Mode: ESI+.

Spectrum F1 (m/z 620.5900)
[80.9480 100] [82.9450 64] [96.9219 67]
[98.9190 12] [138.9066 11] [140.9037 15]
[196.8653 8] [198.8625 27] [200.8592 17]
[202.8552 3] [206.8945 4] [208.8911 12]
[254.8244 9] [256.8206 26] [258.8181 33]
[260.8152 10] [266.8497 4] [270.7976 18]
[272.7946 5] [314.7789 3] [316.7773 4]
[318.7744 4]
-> Reads as inorganic or metal-containing ion. RT 18 s.

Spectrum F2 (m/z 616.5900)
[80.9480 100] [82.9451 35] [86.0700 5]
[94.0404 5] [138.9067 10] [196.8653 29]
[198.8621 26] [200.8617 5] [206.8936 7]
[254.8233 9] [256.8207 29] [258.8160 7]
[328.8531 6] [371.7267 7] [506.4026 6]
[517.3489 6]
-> Reads as inorganic or metal-containing ion. RT 20 s.

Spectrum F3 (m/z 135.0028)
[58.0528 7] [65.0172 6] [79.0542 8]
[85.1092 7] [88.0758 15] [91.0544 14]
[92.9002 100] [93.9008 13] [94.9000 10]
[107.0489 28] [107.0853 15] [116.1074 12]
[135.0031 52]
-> Reads as inorganic or metal-containing ion. This scan alone may not settle the call. RT 21 s.

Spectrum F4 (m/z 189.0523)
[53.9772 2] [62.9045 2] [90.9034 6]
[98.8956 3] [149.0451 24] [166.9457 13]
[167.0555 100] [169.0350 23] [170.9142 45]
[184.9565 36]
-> Reads as siloxane background ion. RT 24 s.

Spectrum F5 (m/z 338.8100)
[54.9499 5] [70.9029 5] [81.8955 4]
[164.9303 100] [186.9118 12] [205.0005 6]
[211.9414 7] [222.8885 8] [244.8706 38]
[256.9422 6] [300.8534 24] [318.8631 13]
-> Reads as inorganic or metal-containing ion. RT 25 s.

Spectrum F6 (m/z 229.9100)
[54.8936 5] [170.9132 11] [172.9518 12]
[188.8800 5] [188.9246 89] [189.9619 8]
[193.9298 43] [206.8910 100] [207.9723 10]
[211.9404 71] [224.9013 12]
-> Reads as inorganic or metal-containing ion. RT 27 s.

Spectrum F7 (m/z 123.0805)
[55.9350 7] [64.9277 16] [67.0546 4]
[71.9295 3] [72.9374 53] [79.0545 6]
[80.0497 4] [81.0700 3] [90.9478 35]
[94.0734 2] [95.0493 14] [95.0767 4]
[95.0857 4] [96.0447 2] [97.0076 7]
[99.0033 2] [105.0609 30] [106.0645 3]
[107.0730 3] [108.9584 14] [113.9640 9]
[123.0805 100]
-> Ion C8H11O+, likely [M+H]+ of C8H10O; structure open. RT 28 s.

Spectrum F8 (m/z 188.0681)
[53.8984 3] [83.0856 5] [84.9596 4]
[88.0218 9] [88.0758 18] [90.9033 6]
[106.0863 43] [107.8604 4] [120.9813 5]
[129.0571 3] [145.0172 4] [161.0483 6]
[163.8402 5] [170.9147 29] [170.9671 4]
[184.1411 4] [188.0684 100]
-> Unassigned. RT 30 s.

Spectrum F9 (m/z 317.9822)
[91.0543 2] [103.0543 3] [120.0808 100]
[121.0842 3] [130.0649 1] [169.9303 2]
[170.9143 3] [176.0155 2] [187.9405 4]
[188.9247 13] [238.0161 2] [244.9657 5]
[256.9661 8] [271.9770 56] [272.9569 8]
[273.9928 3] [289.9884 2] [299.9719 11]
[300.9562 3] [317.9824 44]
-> Reads as inorganic or metal-containing ion. This scan alone may not settle the call. RT 31 s.

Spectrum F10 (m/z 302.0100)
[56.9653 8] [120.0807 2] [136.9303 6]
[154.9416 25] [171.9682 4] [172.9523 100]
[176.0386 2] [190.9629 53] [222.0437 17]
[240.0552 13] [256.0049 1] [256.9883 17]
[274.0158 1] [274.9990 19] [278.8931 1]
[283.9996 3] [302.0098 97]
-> Reads as metal adduct ion. RT 31 s.

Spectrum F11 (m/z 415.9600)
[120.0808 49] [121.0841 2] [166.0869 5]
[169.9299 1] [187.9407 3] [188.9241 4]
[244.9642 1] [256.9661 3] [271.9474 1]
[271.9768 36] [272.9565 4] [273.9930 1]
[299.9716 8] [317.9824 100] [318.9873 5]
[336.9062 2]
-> Reads as inorganic or metal-containing ion. RT 31 s.

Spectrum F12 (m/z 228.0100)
[62.9294 10] [79.9558 9] [91.0544 4]
[97.9663 6] [120.0808 11] [153.9563 1]
[172.9523 3] [173.0025 3] [182.0026 100] [C6HF5N+ (loss of CH2O2)]
[182.9866 4] [183.0051 4] [185.0023 19] [C6H2F5O+ (loss of HNCO)]
[197.9981 5] [C6HF5NO+ (loss of CH2O)] [200.0132 97] [C6H3F5NO+ (loss of CO)] [200.9970 8] [C6H2F5O2+ (loss of HCN)]
[201.0163 4] [205.9265 1] [209.9975 18] [C7HF5NO+ (loss of H2O)]
[228.0082 54] [C7H3F5NO2+ (precursor)]
-> Tentative composition C7H3F5NO2+. RT 32 s.

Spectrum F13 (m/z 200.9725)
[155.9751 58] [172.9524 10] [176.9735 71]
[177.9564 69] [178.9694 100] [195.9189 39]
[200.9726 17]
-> Reads as inorganic or metal-containing ion. RT 35 s.

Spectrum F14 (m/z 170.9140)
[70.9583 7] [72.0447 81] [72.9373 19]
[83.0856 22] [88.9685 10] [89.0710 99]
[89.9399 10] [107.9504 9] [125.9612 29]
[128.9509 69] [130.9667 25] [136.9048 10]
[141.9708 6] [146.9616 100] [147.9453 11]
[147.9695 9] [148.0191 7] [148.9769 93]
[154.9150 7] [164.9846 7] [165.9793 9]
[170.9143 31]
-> Reads as inorganic or metal-containing ion. RT 39 s.

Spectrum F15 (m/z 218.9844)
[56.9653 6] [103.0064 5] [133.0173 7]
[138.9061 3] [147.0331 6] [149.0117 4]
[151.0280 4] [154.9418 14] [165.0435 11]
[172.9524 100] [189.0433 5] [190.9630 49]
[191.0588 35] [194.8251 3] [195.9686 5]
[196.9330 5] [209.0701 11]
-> Reads as inorganic or metal-containing ion. RT 44 s.

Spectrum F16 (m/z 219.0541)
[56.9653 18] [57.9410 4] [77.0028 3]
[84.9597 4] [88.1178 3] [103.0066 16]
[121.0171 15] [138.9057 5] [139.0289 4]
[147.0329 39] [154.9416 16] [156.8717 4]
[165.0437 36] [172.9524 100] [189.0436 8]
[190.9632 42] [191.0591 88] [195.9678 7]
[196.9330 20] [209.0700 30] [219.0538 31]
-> Probably not a sample metabolite as such: calcium adduct ion, CaC8H14NO2Na+. RT 46 s.

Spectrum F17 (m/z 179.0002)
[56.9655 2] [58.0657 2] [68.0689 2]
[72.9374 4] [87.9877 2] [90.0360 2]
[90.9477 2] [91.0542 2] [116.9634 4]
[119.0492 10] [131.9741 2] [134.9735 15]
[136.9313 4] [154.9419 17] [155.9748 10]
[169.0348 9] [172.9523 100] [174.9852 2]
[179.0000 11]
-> Reads as inorganic or metal-containing ion. RT 46 s.

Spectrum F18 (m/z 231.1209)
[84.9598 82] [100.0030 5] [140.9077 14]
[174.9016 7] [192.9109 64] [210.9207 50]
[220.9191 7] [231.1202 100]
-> Reads as inorganic or metal-containing ion. RT 60 s.

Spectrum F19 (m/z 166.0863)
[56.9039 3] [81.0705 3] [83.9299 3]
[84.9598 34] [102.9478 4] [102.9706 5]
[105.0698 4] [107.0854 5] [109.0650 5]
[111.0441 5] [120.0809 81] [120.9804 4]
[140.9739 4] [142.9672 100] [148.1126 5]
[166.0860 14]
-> Composition C9H12NO2+; not identified further. Some main peaks are unassigned, so the spectrum may be mixed. RT 60 s.

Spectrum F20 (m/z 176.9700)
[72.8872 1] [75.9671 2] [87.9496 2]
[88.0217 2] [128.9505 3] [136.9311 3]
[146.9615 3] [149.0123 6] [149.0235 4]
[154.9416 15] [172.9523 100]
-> Reads as inorganic or metal-containing ion. RT 70 s.

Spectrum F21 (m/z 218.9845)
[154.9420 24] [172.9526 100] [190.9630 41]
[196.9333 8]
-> Reads as inorganic or metal-containing ion. RT 79 s.

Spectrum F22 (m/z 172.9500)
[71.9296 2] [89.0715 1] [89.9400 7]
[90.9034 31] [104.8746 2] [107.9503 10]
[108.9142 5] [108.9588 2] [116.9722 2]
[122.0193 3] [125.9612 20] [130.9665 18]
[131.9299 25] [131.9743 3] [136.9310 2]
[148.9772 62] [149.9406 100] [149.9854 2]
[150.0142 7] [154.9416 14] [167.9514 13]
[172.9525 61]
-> Reads as inorganic or metal-containing ion. RT 116 s.

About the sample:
Acquired on: Q Exactive
Study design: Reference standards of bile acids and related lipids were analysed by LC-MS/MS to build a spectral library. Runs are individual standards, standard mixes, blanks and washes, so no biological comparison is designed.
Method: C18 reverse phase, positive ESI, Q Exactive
Material: cholic acid conjugated with Phe
Run type: standard
Data set: ONR Primary Bile acids
Keywords: GNPS, Metabolomics, Bile acids
MassIVE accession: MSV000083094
